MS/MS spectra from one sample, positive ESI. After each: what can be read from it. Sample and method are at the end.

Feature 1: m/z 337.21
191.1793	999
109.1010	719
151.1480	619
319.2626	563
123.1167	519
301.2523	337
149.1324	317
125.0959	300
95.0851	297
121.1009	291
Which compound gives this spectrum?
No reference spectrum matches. Formula: undetermined. Fragments with one fitting formula: 151.1480 C11H19+, 149.1324 C11H17+, 125.0959 C8H13O+, 123.1167 C9H15+, 121.1009 C9H13+, 109.1010 C8H13+, 95.0851 C7H11+. Retention 14.1 min.

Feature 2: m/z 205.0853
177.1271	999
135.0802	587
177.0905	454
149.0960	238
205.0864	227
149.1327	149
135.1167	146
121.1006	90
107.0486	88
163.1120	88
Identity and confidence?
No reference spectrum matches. Formula: undetermined. Fragments with one fitting formula: 149.0960 C10H13O+, 135.0802 C9H11O+, 107.0486 C7H7O+. Retention 13.4 min.

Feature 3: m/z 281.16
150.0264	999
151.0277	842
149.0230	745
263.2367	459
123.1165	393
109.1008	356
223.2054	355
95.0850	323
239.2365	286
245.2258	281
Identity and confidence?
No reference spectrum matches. Formula: undetermined. Fragments with one fitting formula: 95.0850 C7H11+. Retention 14.0 min.

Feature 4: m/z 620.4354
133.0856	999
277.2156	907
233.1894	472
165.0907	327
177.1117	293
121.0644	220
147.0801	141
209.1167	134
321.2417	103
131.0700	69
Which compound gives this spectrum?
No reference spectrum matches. Formula: undetermined. Fragments with one fitting formula: 133.0856 C6H13O3+, 131.0700 C6H11O3+, 121.0644 C8H9O+. Often a marker: 133.0856 (polyethylene glycol unit); isomers are possible. Retention 13.1 min.

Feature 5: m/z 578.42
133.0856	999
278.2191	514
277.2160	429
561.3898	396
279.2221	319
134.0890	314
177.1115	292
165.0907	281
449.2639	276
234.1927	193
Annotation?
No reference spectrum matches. Formula: undetermined. Fragments with one fitting formula: 165.0907 C10H13O2+, 133.0856 C6H13O3+. Often a marker: 133.0856 (polyethylene glycol unit); isomers are possible. Retention 13.5 min.

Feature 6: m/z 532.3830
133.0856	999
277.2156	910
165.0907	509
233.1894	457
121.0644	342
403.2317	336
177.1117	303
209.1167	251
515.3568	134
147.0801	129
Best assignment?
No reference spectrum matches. Formula: undetermined. Fragments with one fitting formula: 133.0856 C6H13O3+, 121.0644 C8H9O+. Often a marker: 133.0856 (polyethylene glycol unit); isomers are possible. Retention 13.6 min.

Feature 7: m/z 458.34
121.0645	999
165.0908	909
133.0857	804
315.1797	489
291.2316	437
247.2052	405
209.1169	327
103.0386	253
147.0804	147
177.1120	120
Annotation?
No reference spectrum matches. Formula: undetermined. Fragments with one fitting formula: 165.0908 C10H13O2+, 133.0857 C6H13O3+, 121.0645 C8H9O+, 103.0386 C4H7O3+. Often a marker: 133.0857 (polyethylene glycol unit); isomers are possible. Retention 14.8 min.

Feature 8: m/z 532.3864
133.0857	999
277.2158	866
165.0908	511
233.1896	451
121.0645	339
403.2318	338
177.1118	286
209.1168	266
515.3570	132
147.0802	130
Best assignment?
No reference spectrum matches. Formula: undetermined. Fragments with one fitting formula: 165.0908 C10H13O2+, 133.0857 C6H13O3+, 121.0645 C8H9O+. Often a marker: 133.0857 (polyethylene glycol unit); isomers are possible. Retention 10.3 min.

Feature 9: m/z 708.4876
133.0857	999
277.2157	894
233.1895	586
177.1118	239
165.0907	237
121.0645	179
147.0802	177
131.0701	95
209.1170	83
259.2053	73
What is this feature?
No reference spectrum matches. Formula: undetermined. Fragments with one fitting formula: 133.0857 C6H13O3+, 131.0701 C6H11O3+, 121.0645 C8H9O+. Often a marker: 133.0857 (polyethylene glycol unit); isomers are possible. Retention 10.6 min.

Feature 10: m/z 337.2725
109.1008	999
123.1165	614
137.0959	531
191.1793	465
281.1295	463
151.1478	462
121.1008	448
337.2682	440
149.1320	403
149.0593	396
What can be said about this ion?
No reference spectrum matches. Formula: undetermined. Fragments with one fitting formula: 151.1478 C11H19+, 149.1320 C11H17+, 137.0959 C9H13O+, 123.1165 C9H15+, 121.1008 C9H13+, 109.1008 C8H13+. Retention 10.3 min.

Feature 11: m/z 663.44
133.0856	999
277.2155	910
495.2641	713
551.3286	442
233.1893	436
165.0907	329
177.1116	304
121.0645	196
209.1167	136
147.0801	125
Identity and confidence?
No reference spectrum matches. Formula: undetermined. Fragments with one fitting formula: 133.0856 C6H13O3+, 121.0645 C8H9O+. Often a marker: 133.0856 (polyethylene glycol unit); isomers are possible. Retention 12.6 min.

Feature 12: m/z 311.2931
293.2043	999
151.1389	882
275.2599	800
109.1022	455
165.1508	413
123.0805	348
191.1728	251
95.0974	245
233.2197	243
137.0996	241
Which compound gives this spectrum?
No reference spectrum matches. Formula: undetermined. Retention 14.0 min.

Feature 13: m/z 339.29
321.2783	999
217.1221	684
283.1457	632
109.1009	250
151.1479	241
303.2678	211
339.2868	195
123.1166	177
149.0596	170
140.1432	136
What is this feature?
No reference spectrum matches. Formula: undetermined. Fragments with one fitting formula: 151.1479 C11H19+, 123.1166 C9H15+, 109.1009 C8H13+. Retention 12.1 min.

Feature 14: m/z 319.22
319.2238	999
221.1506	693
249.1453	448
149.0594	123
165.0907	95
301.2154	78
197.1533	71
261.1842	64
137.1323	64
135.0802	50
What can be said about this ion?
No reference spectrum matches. Formula: undetermined. Fragments with one fitting formula: 137.1323 C10H17+. Retention 11.4 min.

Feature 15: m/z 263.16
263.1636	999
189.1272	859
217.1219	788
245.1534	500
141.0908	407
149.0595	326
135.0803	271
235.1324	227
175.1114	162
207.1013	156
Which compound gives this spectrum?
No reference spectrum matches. Formula: undetermined. Fragments with one fitting formula: 141.0908 C8H13O2+. Retention 9.3 min.

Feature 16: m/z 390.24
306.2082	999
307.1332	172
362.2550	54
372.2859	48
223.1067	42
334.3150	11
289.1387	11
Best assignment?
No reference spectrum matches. Formula: undetermined. Retention 9.8 min.

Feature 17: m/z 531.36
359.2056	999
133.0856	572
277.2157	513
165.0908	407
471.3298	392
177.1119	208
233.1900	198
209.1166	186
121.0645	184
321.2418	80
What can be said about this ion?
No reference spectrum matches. Formula: undetermined. Fragments with one fitting formula: 165.0908 C10H13O2+, 133.0856 C6H13O3+, 121.0645 C8H9O+. Often a marker: 133.0856 (polyethylene glycol unit); isomers are possible. Retention 10.4 min.

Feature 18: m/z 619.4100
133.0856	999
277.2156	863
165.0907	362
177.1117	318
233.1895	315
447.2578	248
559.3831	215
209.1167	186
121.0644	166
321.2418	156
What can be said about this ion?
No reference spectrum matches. Formula: undetermined. Fragments with one fitting formula: 133.0856 C6H13O3+, 121.0644 C8H9O+. Often a marker: 133.0856 (polyethylene glycol unit); isomers are possible. Retention 13.1 min.

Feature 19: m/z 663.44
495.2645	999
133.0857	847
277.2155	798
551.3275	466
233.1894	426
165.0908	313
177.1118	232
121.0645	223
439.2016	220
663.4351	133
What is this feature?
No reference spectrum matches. Formula: undetermined. Fragments with one fitting formula: 165.0908 C10H13O2+, 133.0857 C6H13O3+, 121.0645 C8H9O+. Often a marker: 133.0857 (polyethylene glycol unit); isomers are possible. Retention 11.6 min.

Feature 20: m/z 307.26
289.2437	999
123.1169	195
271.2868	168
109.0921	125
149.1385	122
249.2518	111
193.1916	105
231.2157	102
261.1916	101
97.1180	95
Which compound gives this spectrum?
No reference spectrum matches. Formula: undetermined. Retention 12.4 min.

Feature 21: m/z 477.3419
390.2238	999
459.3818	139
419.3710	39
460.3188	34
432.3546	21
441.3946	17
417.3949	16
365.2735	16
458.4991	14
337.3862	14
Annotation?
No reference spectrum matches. Formula: undetermined. Retention 14.3 min.

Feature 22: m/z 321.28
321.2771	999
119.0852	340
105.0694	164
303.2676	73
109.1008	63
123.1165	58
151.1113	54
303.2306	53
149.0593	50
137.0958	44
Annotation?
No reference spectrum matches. Formula: undetermined. Fragments with one fitting formula: 151.1113 C10H15O+, 137.0958 C9H13O+, 123.1165 C9H15+, 119.0852 C9H11+, 109.1008 C8H13+, 105.0694 C8H9+. Retention 13.1 min.

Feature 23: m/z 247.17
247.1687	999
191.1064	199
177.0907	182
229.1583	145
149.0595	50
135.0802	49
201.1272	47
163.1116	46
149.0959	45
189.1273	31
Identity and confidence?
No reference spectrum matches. Formula: undetermined. Fragments with one fitting formula: 163.1116 C11H15O+, 149.0959 C10H13O+, 135.0802 C9H11O+. Retention 9.8 min.

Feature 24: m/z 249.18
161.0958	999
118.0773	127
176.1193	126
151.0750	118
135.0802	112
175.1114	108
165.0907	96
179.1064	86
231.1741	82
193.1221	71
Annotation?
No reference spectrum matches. Formula: undetermined. Retention 13.2 min.

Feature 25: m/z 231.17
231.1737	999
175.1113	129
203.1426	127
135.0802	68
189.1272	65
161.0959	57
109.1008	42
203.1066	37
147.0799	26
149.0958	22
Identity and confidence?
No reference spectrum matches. Formula: undetermined. Fragments with one fitting formula: 109.1008 C8H13+. Retention 9.5 min.

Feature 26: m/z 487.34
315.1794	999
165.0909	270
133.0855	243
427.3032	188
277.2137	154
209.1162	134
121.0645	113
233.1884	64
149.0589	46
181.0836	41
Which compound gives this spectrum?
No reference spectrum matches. Formula: undetermined. Fragments with one fitting formula: 165.0909 C10H13O2+, 133.0855 C6H13O3+, 121.0645 C8H9O+. Often a marker: 133.0855 (polyethylene glycol unit); isomers are possible. Retention 10.2 min.

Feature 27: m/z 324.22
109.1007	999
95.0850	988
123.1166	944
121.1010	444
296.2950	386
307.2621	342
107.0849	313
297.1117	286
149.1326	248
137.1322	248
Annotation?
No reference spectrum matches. Formula: undetermined. Fragments with one fitting formula: 149.1326 C11H17+, 137.1322 C10H17+, 123.1166 C9H15+, 121.1010 C9H13+, 109.1007 C8H13+, 107.0849 C8H11+, 95.0850 C7H11+. Retention 13.1 min.

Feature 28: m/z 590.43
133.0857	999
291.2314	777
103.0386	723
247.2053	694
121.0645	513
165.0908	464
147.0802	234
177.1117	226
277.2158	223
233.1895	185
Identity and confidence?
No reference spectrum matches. Formula: undetermined. Fragments with one fitting formula: 165.0908 C10H13O2+, 133.0857 C6H13O3+, 121.0645 C8H9O+, 103.0386 C4H7O3+. Often a marker: 133.0857 (polyethylene glycol unit); isomers are possible. Retention 13.7 min.

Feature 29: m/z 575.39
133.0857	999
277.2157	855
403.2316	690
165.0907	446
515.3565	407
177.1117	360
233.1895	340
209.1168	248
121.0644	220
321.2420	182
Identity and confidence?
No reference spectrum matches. Formula: undetermined. Fragments with one fitting formula: 165.0907 C10H13O2+, 133.0857 C6H13O3+, 121.0644 C8H9O+. Often a marker: 133.0857 (polyethylene glycol unit); isomers are possible. Retention 13.1 min.

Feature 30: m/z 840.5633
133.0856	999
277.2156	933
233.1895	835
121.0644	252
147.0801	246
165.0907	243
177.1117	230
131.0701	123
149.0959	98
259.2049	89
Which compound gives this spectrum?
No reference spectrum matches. Formula: undetermined. Fragments with one fitting formula: 165.0907 C10H13O2+, 149.0959 C10H13O+, 133.0856 C6H13O3+, 131.0701 C6H11O3+, 121.0644 C8H9O+. Often a marker: 133.0856 (polyethylene glycol unit); isomers are possible. Retention 11.9 min.

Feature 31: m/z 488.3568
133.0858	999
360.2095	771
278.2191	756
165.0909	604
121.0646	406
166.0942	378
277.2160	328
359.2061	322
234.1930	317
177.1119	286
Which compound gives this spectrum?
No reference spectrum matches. Formula: undetermined. Fragments with one fitting formula: 165.0909 C10H13O2+, 133.0858 C6H13O3+, 121.0646 C8H9O+. Often a marker: 133.0858 (polyethylene glycol unit); isomers are possible. Retention 12.2 min.

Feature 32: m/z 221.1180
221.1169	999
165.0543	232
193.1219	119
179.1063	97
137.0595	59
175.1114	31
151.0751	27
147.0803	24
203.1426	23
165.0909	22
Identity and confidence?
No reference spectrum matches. Formula: undetermined. Fragments with one fitting formula: 165.0909 C10H13O2+, 151.0751 C9H11O2+, 137.0595 C8H9O2+. Retention 10.4 min.

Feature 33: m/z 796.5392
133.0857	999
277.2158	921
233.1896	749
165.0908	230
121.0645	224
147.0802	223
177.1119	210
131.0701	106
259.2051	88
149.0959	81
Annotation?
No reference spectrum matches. Formula: undetermined. Fragments with one fitting formula: 165.0908 C10H13O2+, 149.0959 C10H13O+, 133.0857 C6H13O3+, 131.0701 C6H11O3+, 121.0645 C8H9O+. Often a marker: 133.0857 (polyethylene glycol unit); isomers are possible. Retention 10.6 min.

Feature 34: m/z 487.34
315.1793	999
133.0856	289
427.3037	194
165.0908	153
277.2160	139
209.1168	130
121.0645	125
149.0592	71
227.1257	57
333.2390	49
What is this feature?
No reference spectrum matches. Formula: undetermined. Fragments with one fitting formula: 165.0908 C10H13O2+, 133.0856 C6H13O3+, 121.0645 C8H9O+. Often a marker: 133.0856 (polyethylene glycol unit); isomers are possible. Retention 11.4 min.

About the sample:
Sample origin: Homo sapiens
MS platform: LTQ Orbitrap Velos
Method: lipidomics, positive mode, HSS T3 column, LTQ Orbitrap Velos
Material: primary human microvascular endothelial cells
Treatment: icMERS-CoV infection
Time: 0 h
Extract: MPLEx chloroform phase (lipids)
Title: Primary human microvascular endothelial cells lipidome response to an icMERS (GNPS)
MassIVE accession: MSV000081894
